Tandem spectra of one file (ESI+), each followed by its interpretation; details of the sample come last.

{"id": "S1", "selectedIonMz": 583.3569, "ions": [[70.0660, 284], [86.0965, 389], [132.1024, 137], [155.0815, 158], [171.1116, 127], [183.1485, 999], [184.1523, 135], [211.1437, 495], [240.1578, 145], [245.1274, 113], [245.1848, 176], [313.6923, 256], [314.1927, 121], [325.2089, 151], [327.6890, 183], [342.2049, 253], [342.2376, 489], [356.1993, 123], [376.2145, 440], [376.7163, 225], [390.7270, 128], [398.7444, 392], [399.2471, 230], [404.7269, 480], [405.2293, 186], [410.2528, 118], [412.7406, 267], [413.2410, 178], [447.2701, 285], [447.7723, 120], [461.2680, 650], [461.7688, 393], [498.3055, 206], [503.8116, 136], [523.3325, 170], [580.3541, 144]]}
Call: Precursor loses C2H4O2 to 523.3325. Small ions: 132.1024 C6H14NO2+, 86.0965 C5H12N+. Often a marker: 86.0965 (leucine or isoleucine immonium); isomers are possible. RT 277 s.

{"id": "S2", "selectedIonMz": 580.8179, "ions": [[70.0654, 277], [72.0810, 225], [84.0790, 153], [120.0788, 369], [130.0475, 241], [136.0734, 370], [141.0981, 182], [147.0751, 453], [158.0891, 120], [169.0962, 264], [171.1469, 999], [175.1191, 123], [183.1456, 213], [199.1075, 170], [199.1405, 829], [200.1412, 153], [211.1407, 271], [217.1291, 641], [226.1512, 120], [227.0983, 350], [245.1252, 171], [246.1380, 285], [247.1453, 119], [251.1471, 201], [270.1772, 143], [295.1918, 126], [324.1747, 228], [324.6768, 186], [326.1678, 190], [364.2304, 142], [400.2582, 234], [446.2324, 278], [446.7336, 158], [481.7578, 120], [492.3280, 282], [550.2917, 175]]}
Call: Small ions: 147.0751 C5H11N2O3+, 72.0810 C4H10N+, 70.0654 C4H8N+. Often a marker: 70.0654 (proline immonium); isomers are possible. RT 262 s.

{"id": "S3", "selectedIonMz": 806.4026, "ions": [[120.0788, 92], [141.1010, 156, "C7H13N2O+"], [166.0850, 42, "C9H12NO2+"], [169.0956, 280, "C6H11N5O+•"], [199.1052, 116, "C7H13N5O2+•"], [217.1319, 51], [227.1006, 600], [228.1029, 66], [229.1146, 35, "C5H17N4O6+"], [245.1264, 92], [265.1517, 113], [298.1544, 66, "C17H20N3O2+"], [316.1624, 145], [317.1653, 36], [326.1684, 421], [327.1719, 81], [374.1679, 99], [397.2034, 44], [413.2148, 67], [445.2430, 42], [471.2198, 39], [473.2355, 81], [491.2459, 840], [492.2499, 216], [493.2523, 49], [542.2551, 123], [543.2606, 39], [570.2860, 31], [613.3297, 94], [614.3300, 35], [638.3136, 115], [639.3150, 38], [641.3236, 203], [642.3273, 84], [735.3640, 54], [806.4016, 999, "precursor"]]}
Call: Tentatively CC(N)C(=O)N1CCCC1C(=O)NC(Cc1ccccc1)C(=O)N1CCCC1C(=O)NC(CCC(=O)O)C(=O)NC(C(=O)NC(Cc1ccccc1)C(=O)O)C(C)C or a related isomer (C41H55N7O10, [M+H]+). Class: Carboxylic acids and derivatives. This scan alone may not settle the call. Confidence 0.61. RT 270 s.
Candidates for C41H55N7O10 [M+H]+, with the chance of each: CC(N)C(=O)N1CCCC1C(=O)NC(Cc1ccccc1)C(=O)N1CCCC1C(=O)NC(CCC(=O)O)C(=O)NC(C(=O)NC(Cc1ccccc1)C(=O)O)C(C)C (61%) | not listed (39%)

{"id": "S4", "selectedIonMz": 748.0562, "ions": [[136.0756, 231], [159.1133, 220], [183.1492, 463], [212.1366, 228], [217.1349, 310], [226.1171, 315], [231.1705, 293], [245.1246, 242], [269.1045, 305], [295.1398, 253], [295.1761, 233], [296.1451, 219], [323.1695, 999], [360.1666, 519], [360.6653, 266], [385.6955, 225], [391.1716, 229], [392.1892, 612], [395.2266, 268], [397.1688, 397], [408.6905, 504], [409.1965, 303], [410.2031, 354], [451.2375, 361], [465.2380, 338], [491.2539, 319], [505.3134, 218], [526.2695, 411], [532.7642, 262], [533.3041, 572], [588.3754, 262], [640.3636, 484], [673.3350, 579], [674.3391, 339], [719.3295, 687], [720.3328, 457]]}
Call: Small ions: 136.0756 C8H10NO+. Often a marker: 136.0756 (tyrosine immonium); isomers are possible. RT 277 s.

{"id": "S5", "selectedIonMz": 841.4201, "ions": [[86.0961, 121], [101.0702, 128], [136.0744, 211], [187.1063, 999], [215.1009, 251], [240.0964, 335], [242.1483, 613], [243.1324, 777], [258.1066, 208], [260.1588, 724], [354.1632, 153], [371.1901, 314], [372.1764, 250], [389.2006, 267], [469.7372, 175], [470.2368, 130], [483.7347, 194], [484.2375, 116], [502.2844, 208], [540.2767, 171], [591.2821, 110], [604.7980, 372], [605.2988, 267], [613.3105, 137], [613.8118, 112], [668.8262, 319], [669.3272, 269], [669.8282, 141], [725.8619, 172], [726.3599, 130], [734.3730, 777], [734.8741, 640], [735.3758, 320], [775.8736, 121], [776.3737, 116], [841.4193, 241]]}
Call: Small ions: 101.0702 C4H9N2O+, 86.0961 C5H12N+. RT 271 s.

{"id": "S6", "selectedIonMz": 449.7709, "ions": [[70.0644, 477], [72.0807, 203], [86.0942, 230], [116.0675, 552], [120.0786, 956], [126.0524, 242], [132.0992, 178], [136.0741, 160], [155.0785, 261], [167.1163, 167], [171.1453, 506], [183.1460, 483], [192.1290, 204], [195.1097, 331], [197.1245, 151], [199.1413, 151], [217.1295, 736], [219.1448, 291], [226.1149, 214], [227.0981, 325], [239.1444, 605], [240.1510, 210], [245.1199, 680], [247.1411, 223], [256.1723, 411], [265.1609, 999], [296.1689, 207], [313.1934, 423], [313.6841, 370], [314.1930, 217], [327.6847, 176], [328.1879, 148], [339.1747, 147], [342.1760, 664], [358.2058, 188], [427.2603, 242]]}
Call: Small ions: 72.0807 C4H10N+, 70.0644 C4H8N+. Often a marker: 70.0644 (proline immonium); isomers are possible. RT 264 s.

{"id": "S7", "selectedIonMz": 672.3344, "ions": [[70.0650, 79, "C4H8N+"], [86.0947, 95], [101.0690, 126], [110.0688, 110], [115.0844, 102], [120.0798, 107, "C8H10N+"], [129.1008, 440], [132.0987, 88], [136.0735, 999], [137.0748, 94], [159.0897, 177], [181.0953, 182, "C7H11N5O+•"], [197.1262, 125, "C8H15N5O+•"], [198.1200, 146], [217.1327, 88, "C13H17N2O+"], [226.1174, 403, "C10H16N3O3+"], [226.1504, 233, "C6H20N5O4+"], [227.1047, 103], [229.1531, 198], [230.1127, 94, "C9H16N3O4+"], [230.1517, 104], [242.1423, 71], [245.1255, 102], [263.1359, 314], [292.1237, 152, "C9H18N5O6+"], [295.1607, 136, "C10H23N4O6+"], [296.1954, 87, "C15H26N3O3+"], [389.1834, 77], [390.1874, 78], [503.2465, 113], [509.3113, 81], [520.2688, 152], [525.2513, 75], [533.2844, 118], [583.3145, 78, "C31H43N4O7+ (loss of CH3N3O2)"], [638.3223, 103]]}
Call: Tentative composition C32H46N7O9+. The call may need more than this one scan. Confidence 0.62. RT 267 s.

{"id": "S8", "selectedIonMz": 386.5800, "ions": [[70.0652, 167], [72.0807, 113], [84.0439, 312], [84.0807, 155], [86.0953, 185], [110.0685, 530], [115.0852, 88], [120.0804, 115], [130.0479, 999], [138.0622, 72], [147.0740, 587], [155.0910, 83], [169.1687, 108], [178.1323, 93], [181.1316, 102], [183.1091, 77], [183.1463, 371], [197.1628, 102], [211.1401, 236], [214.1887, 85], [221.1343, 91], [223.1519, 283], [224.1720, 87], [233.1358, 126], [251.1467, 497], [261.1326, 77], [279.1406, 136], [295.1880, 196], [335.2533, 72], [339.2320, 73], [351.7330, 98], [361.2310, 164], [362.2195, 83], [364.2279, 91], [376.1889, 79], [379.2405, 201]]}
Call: Small ions: 169.1687 C10H21N2+, 120.0804 C8H10N+, 86.0953 C5H12N+, 84.0807 C5H10N+, 84.0439 C4H6NO+, 72.0807 C4H10N+, 70.0652 C4H8N+. Often a marker: 86.0953 (leucine or isoleucine immonium), 84.0807 (lysine or pipecolate immonium), 84.0439 (glutamate or glutamine fragment); isomers are possible. RT 262 s.

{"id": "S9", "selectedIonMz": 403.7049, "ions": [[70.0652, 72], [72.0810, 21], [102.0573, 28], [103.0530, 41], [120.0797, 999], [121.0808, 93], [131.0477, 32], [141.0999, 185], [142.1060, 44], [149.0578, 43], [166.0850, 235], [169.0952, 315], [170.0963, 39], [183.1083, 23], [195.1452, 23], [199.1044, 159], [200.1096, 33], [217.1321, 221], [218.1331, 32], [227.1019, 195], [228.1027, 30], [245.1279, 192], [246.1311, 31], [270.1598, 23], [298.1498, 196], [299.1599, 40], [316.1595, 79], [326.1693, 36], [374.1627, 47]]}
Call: Small ions: 120.0797 C8H10N+, 70.0652 C4H8N+. Often a marker: 120.0797 (phenylalanine immonium); isomers are possible. RT 270 s.

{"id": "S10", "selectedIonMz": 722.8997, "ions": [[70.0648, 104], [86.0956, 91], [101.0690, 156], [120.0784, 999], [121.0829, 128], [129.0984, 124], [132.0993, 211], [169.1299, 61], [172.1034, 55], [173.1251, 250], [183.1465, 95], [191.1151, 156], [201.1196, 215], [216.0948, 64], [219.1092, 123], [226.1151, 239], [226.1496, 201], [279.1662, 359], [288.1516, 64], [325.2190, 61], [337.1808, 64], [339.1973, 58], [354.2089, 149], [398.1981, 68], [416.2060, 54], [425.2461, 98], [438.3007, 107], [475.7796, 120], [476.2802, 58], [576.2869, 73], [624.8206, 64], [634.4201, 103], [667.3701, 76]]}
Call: Small ions: 86.0956 C5H12N+, 70.0648 C4H8N+. RT 263 s.

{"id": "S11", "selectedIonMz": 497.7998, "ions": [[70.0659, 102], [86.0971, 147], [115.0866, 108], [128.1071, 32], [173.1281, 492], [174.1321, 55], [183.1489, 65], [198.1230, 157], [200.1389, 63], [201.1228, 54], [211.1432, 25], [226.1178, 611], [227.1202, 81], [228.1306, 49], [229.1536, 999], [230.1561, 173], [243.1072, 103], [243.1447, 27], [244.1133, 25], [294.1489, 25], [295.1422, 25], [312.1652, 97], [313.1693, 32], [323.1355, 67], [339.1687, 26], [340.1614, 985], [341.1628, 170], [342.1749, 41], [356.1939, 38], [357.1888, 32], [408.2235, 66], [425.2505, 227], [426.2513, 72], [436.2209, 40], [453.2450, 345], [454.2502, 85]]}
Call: Small ions: 115.0866 C5H11N2O+, 86.0971 C5H12N+, 70.0659 C4H8N+. RT 276 s.

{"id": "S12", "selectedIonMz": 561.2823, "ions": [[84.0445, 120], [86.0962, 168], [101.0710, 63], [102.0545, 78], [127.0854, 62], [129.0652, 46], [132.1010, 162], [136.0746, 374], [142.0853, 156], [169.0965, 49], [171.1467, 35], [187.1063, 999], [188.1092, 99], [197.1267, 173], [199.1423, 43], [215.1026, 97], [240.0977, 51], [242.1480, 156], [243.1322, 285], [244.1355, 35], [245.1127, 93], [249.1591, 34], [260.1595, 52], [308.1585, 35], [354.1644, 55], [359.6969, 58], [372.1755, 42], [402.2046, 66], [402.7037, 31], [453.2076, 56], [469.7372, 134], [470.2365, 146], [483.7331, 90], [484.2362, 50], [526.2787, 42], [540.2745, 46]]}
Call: Small ions: 102.0545 C4H8NO2+, 101.0710 C4H9N2O+, 86.0962 C5H12N+, 84.0445 C4H6NO+. Often a marker: 86.0962 (leucine or isoleucine immonium); isomers are possible. RT 272 s.

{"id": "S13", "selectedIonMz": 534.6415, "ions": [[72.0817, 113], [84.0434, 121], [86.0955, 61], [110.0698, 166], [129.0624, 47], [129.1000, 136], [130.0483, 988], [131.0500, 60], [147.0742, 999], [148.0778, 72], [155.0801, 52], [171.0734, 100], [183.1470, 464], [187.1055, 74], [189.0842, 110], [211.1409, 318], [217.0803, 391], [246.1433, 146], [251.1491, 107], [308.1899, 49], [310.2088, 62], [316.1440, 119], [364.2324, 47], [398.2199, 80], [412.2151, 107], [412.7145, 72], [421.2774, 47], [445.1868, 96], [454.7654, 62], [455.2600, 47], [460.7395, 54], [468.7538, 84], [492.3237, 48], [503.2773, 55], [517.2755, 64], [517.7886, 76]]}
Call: Small ions: 86.0955 C5H12N+, 84.0434 C4H6NO+. RT 268 s.

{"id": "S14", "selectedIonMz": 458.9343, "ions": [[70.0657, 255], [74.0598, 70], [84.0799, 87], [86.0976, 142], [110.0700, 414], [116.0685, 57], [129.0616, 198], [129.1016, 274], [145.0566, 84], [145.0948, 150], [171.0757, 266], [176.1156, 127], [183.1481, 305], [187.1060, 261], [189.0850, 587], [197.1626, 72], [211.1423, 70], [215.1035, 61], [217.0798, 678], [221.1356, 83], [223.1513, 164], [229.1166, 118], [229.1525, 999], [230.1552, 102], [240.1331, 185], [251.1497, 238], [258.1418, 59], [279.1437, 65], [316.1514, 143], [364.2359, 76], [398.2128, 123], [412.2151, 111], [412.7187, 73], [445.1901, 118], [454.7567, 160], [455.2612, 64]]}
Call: Small ions: 171.0757 C7H11N2O3+, 84.0799 C5H10N+, 74.0598 C3H8NO+, 70.0657 C4H8N+. Often a marker: 70.0657 (proline immonium); isomers are possible. RT 270 s.

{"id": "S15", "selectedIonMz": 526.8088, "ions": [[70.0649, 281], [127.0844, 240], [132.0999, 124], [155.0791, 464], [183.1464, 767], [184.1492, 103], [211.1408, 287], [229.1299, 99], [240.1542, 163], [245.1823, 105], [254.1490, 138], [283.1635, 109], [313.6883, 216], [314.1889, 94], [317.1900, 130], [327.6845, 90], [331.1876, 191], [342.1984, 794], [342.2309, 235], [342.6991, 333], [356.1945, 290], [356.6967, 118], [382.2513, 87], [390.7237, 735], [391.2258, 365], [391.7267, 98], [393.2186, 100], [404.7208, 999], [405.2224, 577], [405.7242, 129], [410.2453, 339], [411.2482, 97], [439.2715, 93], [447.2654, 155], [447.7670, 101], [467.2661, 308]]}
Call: Small ions: 70.0649 C4H8N+. Often a marker: 70.0649 (proline immonium); isomers are possible. RT 266 s.

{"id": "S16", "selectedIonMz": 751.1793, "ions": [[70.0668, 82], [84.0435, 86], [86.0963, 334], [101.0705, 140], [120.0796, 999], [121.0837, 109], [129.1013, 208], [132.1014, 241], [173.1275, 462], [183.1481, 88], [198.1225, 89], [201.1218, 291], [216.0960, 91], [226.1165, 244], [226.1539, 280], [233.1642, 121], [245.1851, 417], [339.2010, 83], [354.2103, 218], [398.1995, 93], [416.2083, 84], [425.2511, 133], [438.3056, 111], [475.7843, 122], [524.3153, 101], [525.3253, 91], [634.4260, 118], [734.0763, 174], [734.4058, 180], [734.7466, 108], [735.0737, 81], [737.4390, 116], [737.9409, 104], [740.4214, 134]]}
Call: Small ions: 120.0796 C8H10N+, 101.0705 C4H9N2O+, 86.0963 C5H12N+, 84.0435 C4H6NO+. Often a marker: 120.0796 (phenylalanine immonium), 86.0963 (leucine or isoleucine immonium); isomers are possible. RT 273 s.

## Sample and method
Source given for the study: food fermentation metagenome
Acquired on: maXis
Preparation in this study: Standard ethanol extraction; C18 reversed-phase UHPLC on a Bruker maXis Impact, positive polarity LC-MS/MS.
Extract: ethanol
Material: feta cheese
Food category: Cheese_blend_of_milks_semi_hard_or_soft
Method: C18 RP-UHPLC, positive, maXis Impact
Dataset: GFOP - Food - Plate7 cheese
Tags: Global FoodOmics Food cheese untargeted
Accession: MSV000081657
